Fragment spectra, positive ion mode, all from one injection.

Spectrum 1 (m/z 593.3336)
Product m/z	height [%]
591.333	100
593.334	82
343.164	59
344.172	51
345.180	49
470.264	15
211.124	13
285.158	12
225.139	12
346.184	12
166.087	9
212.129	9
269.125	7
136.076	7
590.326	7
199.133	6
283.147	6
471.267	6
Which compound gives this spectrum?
C33H45N4O6+; most likely C33H44N4O6 as [M+H]+. No structure assigned. Likely class: Tetrapyrroles and derivatives. A better scan would help confirm this. RT 2.8 min.
Possible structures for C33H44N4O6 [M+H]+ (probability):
CCC1=C(C)C(=O)NC1CC1=NC(=Cc2[nH]c(CC3NC(=O)C(CC)C3C)c(C)c2CCC(=O)O)C(CCC(=O)O)=C1C (in silico) (10%)
CCC=C(C)C(Cc1[nH]c(C=C2N=C(CC3NC(=O)C(C)=C3CC)C(C)=C2CCC(=O)O)c(CCC(=O)O)c1C)NC=O (3%)
other (87%)

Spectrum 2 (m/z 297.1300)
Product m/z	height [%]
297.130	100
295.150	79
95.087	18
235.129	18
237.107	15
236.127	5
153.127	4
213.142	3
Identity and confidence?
Mass differences fit C2H4O2 to 237.107. The ion is C13H22NaO6+. A better scan would help confirm this. RT 2.9 min.

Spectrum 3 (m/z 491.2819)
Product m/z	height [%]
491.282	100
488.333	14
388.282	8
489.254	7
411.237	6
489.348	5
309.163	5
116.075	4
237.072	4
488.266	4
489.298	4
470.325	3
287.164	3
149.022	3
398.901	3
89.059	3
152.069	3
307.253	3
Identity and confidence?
Tentative composition C22H44NaO10+. This ion alone may not settle the call. RT 2.9 min.

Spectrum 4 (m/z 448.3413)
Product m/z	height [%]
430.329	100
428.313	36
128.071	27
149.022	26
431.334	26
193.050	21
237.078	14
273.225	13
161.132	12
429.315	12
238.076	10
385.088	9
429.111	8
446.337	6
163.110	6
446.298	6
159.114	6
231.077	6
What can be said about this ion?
Mass differences fit H2O to 430.329. Main product ions: 430.329 C27H44NO3+, 193.050 C10H9O4+, 163.110 C11H15O+, 161.132 C12H17+, 149.022 C8H5O3+. Tentative composition C27H46NO4+. Likely class: Steroids and steroid derivatives. RT 3.0 min.

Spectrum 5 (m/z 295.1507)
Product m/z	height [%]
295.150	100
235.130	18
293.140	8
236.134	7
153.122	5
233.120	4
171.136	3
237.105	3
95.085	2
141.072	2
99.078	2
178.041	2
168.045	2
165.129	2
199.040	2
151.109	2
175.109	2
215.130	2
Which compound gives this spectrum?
Mass differences fit C2H4O2 to 235.130. Fragment formulas: 235.130 C12H20NaO3+, 151.109 C8H16NaO+, 95.085 C7H11+. Tentative composition C14H24NaO5+. RT 3.0 min.

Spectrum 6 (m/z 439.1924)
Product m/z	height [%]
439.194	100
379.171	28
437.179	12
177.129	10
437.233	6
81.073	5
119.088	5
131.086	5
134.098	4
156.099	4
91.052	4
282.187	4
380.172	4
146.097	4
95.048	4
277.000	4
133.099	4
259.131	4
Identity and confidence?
Mass differences fit C2H4O2 to 379.171. The ion is C20H32NaO9+. A better scan would help confirm this. RT 3.0 min.

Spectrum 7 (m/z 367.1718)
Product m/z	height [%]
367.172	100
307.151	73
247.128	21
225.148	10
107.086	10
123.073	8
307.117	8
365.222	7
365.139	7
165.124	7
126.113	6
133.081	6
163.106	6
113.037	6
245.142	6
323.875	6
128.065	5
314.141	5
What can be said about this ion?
Tentative composition C17H28NaO7+. A better scan would help confirm this. RT 3.0 min.

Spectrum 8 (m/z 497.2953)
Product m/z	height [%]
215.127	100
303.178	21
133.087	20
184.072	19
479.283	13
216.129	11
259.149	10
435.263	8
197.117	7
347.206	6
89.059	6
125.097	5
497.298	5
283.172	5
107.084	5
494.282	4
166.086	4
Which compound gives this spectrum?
Mass differences fit H2O to 479.283. C23H45O11+; most likely C23H44O11 as [M+H]+. No structure assigned. RT 2.7 min.
Possible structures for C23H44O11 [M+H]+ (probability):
O=C(O)CCCCCCCC(=O)OCCOCCOCCOCCOCCOCCOCCO (in silico) (17%)
other (83%)

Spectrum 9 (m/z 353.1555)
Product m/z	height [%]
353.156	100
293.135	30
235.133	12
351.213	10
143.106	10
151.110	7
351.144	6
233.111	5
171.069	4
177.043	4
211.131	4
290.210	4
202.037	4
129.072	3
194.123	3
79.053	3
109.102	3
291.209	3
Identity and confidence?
Mass differences fit C2H4O2 to 293.135. Tentative composition C16H26NaO7+. A better scan would help confirm this. RT 2.9 min.

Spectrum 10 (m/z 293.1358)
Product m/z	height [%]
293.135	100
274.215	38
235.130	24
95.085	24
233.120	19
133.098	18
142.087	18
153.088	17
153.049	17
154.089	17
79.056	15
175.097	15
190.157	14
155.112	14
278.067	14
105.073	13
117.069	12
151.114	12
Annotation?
Tentative composition C14H22NaO5+. RT 2.9 min.

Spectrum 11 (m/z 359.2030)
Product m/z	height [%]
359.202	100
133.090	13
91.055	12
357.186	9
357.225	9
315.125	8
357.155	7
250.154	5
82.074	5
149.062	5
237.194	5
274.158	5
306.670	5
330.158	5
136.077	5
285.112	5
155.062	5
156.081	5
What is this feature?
Tentative composition C22H31O2S+. A better scan would help confirm this. RT 2.9 min.

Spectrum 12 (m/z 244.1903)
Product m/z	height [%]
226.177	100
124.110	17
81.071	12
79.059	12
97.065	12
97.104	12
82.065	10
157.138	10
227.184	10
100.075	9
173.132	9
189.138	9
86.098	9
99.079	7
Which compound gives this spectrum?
The ion is C13H26NO3+. A better scan would help confirm this. RT 3.0 min.

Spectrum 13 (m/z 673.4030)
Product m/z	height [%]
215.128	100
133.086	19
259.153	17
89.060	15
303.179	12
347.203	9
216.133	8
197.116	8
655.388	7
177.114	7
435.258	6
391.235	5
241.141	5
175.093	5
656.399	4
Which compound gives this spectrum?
C31H61O15+; most likely C31H60O15 as [M+H]+. No structure assigned. RT 2.8 min.

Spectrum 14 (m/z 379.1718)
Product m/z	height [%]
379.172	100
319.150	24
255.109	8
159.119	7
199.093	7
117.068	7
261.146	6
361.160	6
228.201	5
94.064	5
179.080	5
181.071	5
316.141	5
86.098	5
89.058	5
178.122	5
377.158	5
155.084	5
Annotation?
Mass differences fit H2O to 361.160, C2H4O2 to 319.150. Formula: undetermined. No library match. RT 3.0 min.

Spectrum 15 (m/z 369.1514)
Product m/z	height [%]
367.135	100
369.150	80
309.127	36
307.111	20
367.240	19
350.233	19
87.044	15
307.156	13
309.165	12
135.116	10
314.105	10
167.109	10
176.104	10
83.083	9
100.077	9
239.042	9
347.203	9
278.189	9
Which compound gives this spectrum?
Tentative composition C16H26NaO8+. A better scan would help confirm this. RT 2.8 min.

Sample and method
Sample origin: Homo sapiens
Acquired on: maXis
Extract: 90% ethanol
Material: feces (swab extract)
Project: AMG 500 09202016
Keywords: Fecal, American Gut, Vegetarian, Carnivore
